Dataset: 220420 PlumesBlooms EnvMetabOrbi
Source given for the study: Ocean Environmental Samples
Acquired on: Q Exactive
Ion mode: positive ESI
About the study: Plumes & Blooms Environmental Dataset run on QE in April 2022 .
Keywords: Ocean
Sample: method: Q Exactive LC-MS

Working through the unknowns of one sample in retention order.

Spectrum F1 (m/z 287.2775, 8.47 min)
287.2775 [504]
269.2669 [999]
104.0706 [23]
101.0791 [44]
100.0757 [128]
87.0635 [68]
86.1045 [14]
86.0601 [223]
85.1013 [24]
Ion formula C17H36NO2+; adduct and structure open. The selected precursor is its M+1 isotope peak.

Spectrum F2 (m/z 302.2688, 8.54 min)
302.2689 [999] (precursor)
256.2638 [36] (C16H34NO+ (CH2O2 lost))
253.1429 [39]
120.0657 [53] (C4H10NO3+)
116.0707 [203] (C5H10NO2+)
109.1012 [22] (C8H13+)
102.0550 [232] (C4H8NO2+)
99.0440 [32] (C5H7O2+)
88.0756 [28] (C4H10NO+)
85.1013 [52] (C6H13+)
Likely CCCCCCCCCCCCCNC(C(=O)O)C(C)O or a close isomer (C17H35NO3, [M+H]+). (p = 0.77).
Structure candidates for C17H35NO3 [M+H]+, most likely first: CCCCCCCCCCCCCNC(C(=O)O)C(C)O 35%; not listed 65%

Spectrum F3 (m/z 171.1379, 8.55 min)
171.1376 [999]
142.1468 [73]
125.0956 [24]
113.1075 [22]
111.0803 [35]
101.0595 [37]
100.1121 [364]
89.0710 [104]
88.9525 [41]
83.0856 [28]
C10H19O2+; most likely C10H18O2 as [M+H]+. No structure assigned.

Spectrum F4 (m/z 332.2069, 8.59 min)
297.1700 [366] (C16H25O5+ (H2O + NH3 lost))
270.2797 [901]
195.1020 [129]
181.0858 [999] (C10H13O3+)
150.1114 [130]
116.9526 [131]
113.0596 [458] (C6H9O2+)
107.0850 [148] (C8H11+)
99.0805 [162] (C6H11O+)
88.0757 [375]
Best ion formula, uncertain: C16H30NO6+. The call may need more than this one scan. (p = 0.64)

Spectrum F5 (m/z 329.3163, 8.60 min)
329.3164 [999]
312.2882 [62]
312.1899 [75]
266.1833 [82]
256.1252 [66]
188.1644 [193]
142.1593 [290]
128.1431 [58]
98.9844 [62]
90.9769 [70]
Best ion formula, uncertain: C19H41N2O2+.

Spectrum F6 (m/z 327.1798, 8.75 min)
327.1801 [18] (precursor)
282.1770 [15]
253.1071 [299] (C13H17O5+ (C4H10O lost))
235.0966 [359]
213.1428 [35]
207.1017 [999] (C12H15O3+)
197.1534 [43] (C12H21O2+)
179.1065 [31]
153.0907 [15]
127.0755 [29]
C17H27O6+; most likely C17H26O6 as [M+H]+. No structure assigned. (p = 0.87)

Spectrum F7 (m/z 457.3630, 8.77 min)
457.3639 [563] (precursor)
397.3439 [55] (C23H45N2O3+ (C2H4O2 lost))
314.7905 [28]
256.1919 [31]
214.1802 [999] (C12H24NO2+)
117.0544 [58] (C5H9O3+)
116.0706 [903] (C5H10NO2+)
102.0550 [45] (C4H8NO2+)
90.9763 [24]
84.0444 [19]
C25H49N2O5+; most likely C25H48N2O5 as [M+H]+. No structure assigned. (p = 0.74)

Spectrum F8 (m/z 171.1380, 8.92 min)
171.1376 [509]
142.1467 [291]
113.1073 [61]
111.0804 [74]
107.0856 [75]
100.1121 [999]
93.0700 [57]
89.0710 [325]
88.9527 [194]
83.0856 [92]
C10H19O2+; most likely C10H18O2 as [M+H]+. No structure assigned. Much of the strong signal is not assigned to this ion.

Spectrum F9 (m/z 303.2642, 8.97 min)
259.1903 [134]
258.2064 [234] (C14H28NO3+ (C2H7N lost))
226.1803 [999] (C13H24NO2+ (C3H11NO lost))
208.1697 [56] (C13H22NO+ (C3H13NO2 lost))
180.1748 [109]
173.1328 [36]
163.1479 [77] (C12H19+)
117.0741 [60]
116.0709 [124] (C5H10NO2+)
102.0550 [51] (C4H8NO2+)
Best ion formula, uncertain: C16H35N2O3+. (p = 0.60)

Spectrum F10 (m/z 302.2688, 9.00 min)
302.2692 [999] (precursor)
284.2585 [27] (C17H34NO2+ (H2O lost))
267.1954 [18]
249.1844 [12]
224.2378 [26] (C15H30N+ (C2H6O3 lost))
116.0707 [477] (C5H10NO2+)
102.0550 [190] (C4H8NO2+)
99.0442 [20] (C5H7O2+)
88.0758 [32] (C4H10NO+)
86.0600 [14]
Likely CCCCCCCCCCCCCNC(C(=O)O)C(C)O or a close isomer (C17H35NO3, [M+H]+). (p = 0.72).
Structure candidates for C17H35NO3 [M+H]+, most likely first: CCCCCCCCCCCCCNC(C(=O)O)C(C)O 72%; not listed 28%

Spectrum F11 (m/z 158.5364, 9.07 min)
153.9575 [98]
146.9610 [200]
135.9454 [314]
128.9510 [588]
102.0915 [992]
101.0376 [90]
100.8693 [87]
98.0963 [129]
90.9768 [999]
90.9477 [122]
Not annotated.

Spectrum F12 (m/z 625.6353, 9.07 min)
313.3216 [999] (C19H41N2O+)
172.1697 [205] (C10H22NO+)
142.1592 [178] (C9H20N+)
Best ion formula, uncertain: C38H81N4O2+. (p = 0.69)

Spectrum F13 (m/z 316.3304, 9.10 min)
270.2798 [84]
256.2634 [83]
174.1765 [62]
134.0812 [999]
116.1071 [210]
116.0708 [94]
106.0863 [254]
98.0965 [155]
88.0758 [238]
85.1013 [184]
Small ions: 116.1071 C6H14NO+, 116.0708 C5H10NO2+, 106.0863 C4H12NO2+, 98.0965 C6H12N+, 88.0758 C4H10NO+, 85.1013 C6H13+.

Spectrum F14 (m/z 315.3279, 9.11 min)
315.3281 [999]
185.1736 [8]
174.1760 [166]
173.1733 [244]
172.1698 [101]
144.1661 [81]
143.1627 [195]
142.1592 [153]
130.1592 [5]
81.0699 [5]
Best ion formula, uncertain: C19H41N2O+. The selected precursor is its M+2 isotope peak.

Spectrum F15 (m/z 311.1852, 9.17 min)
311.1854 [75] (precursor)
293.1748 [88] (C17H25O4+ (H2O lost))
255.1228 [179] (C13H19O5+ (C4H8 lost))
237.1122 [916] (C13H17O4+ (C4H10O lost))
209.1172 [999] (C12H17O3+)
191.1066 [39]
181.1223 [29]
181.0495 [46] (C9H9O4+)
153.0547 [83] (C8H9O3+)
111.0440 [40]
Best ion formula, uncertain: C17H27O5+. (p = 0.83)

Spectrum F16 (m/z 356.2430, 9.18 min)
328.3039 [16]
311.1855 [588] (C17H27O5+ (C2H7N lost))
296.2201 [24]
293.1748 [236] (C17H25O4+ (C2H9NO lost))
255.1229 [352] (C13H19O5+)
237.1123 [999]
214.1435 [18]
209.1173 [576] (C12H17O3+)
181.0501 [31]
153.0547 [35]
C19H34NO5+; most likely C19H30O5 as [M+NH4]+. No structure assigned. (p = 0.87)

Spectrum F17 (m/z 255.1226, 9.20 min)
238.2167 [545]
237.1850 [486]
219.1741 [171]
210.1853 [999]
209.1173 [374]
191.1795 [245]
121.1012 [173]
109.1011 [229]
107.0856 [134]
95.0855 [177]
Ion formula C13H19O5+; adduct and structure open. This scan alone may not settle the call.

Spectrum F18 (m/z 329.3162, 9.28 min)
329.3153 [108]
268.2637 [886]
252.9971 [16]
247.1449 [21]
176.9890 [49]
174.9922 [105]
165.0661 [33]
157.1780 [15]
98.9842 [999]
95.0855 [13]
C19H41N2O2+; most likely C19H40N2O2 as [M+H]+. No structure assigned. Much of the strong signal is not assigned to this ion.

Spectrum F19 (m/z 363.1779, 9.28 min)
363.1777 [999] (precursor)
314.7811 [42]
314.7484 [37]
248.1019 [359] (C12H17NaO4+•)
237.1104 [44] (C11H18NaO4+)
233.0786 [72] (C11H14NaO4+)
175.0727 [109] (C9H12NaO2+)
158.9645 [104]
149.0234 [145] (C8H5O3+)
90.9766 [208]
C18H28NaO6+; most likely C18H28O6 as [M+Na]+. No structure assigned. (p = 0.71)

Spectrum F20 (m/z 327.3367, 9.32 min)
327.3371 [673] (precursor)
268.2628 [13]
251.0001 [16]
213.1416 [14]
186.1852 [14]
174.9922 [92]
156.1749 [999] (C10H22N+)
156.1393 [55] (C9H18NO+)
109.1012 [12]
98.9843 [584]
C20H43N2O+; most likely C20H42N2O as [M+H]+. No structure assigned. (p = 0.72)

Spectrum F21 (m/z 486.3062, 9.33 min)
395.2068 [999]
339.1441 [594]
323.1855 [378] (C18H27O5+)
267.1229 [380] (C14H19O5+)
219.1746 [225] (C15H23O+)
191.0915 [302] (C8H15O5+)
173.0810 [509] (C8H13O4+)
163.1119 [189] (C11H15O+)
149.0599 [153] (C9H9O2+)
83.0494 [141] (C5H7O+)
C25H44NO8+; most likely C25H40O8 as [M+NH4]+. No structure assigned. (p = 0.78)

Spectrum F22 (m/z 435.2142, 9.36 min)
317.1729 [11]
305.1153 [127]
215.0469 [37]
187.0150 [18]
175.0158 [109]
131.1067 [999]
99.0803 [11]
Candidate ion formulas, none certain: C20H36O8P+, score 0.65; C25H32NaO5+, score 0.21. Top candidate: [M+H]+ of C20H35O8P. Under C20H36O8P+: main product ions: 305.1153 C13H22O6P+, 175.0158 C6H8O4P+, 131.1067 C7H15O2+.

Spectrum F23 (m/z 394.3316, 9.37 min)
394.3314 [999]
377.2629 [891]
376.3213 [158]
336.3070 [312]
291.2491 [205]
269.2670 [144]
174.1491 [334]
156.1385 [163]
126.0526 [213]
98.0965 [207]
Ion formula C24H44NO3+; adduct and structure open. This scan alone may not settle the call.

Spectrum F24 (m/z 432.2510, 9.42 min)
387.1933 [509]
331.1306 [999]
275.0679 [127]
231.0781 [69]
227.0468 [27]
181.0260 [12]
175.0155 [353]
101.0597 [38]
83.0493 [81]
Mass differences fit C2H7N to 387.1933. Candidate ion formulas, none certain: C21H39NO6P+, score 0.63. Top candidate: [M+H]+ of C21H38NO6P. Under C21H39NO6P+: main product ions: 387.1933 C19H32O6P+, 331.1306 C15H24O6P+, 275.0679 C11H16O6P+, 231.0781 C10H16O4P+, 175.0155 C6H8O4P+, 83.0493 C5H7O+.

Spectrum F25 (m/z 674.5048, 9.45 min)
291.2178 [22]
233.1749 [142] (C12H25O4+)
175.1331 [417] (C9H19O3+)
159.1382 [25]
117.0910 [999] (C6H13O2+)
115.0754 [192] (C6H11O2+)
101.0964 [53] (C6H13O+)
99.0808 [65] (C6H11O+)
97.0650 [30]
89.0598 [27]
Likely PPG (11), CC(O)COC(C)COC(C)COC(C)COC(C)COC(C)COC(C)COC(C)COC(C)COC(C)COC(C)CO (C33H68O12, [M+NH4]+). Likely class: Organooxygen compounds. (p = 0.71).
Structure candidates for C33H68O12 [M+NH4]+, most likely first: PPG (11), CC(O)COC(C)COC(C)COC(C)COC(C)COC(C)COC(C)COC(C)COC(C)COC(C)COC(C)CO 71%; not listed 29%

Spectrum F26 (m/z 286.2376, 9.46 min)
269.0951 [999]
251.2012 [269] (C16H27O2+ (H2O + NH3 lost))
228.1959 [556] (C13H26NO2+ (C3H6O lost))
211.1691 [127] (C13H23O2+ (C3H9NO lost))
193.1590 [290] (C13H21O+ (C3H11NO2 lost))
175.1480 [410] (C13H19+)
109.1009 [189] (C8H13+)
97.1012 [119] (C7H13+)
95.0856 [366] (C7H11+)
81.0701 [145] (C6H9+)
Ion formula C16H32NO3+; adduct and structure open. (p = 0.99)

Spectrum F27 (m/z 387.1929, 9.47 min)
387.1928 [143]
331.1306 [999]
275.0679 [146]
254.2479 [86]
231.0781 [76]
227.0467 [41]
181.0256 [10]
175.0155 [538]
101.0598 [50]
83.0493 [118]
C21H27N2O5+; most likely C21H26N2O5 as [M+H]+. No structure assigned.

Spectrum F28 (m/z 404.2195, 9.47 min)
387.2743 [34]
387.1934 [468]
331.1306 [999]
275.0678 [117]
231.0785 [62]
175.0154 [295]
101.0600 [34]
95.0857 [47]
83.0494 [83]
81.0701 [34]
Likely metal adduct ion. (p = 0.57)

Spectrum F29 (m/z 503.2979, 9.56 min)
468.2650 [153]
385.1783 [118]
243.0992 [999] (C8H20O6P+)
238.1151 [224]
237.1118 [107] (C13H17O4+)
187.0362 [150] (C4H12O6P+)
145.1222 [328] (C8H17O2+)
131.1067 [919] (C7H15O2+)
98.9844 [142] (H4O4P+)
89.0598 [863] (C4H9O2+)
C22H48O10P+; most likely C22H47O10P as [M+H]+. No structure assigned. (p = 0.85).
Structure candidates for C22H47O10P [M+H]+, most likely first: CCCCOCCOCCOP(=O)(OCCOCCOCCC)OCCOCCOCCC (in silico) 22%; not listed 78%

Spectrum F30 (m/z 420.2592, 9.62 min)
253.1438 [263]
197.0808 [906] (C10H13O4+)
195.1227 [999] (C8H19O5+)
191.1794 [207] (C14H23+)
169.0860 [505] (C9H13O3+)
135.1168 [720] (C10H15+)
133.0858 [347] (C6H13O3+)
107.0856 [211] (C8H11+)
95.0856 [323] (C7H11+)
89.0598 [551] (C4H9O2+)
Best ion formula, uncertain: C20H38NO8+. The call may need more than this one scan. (p = 0.68)
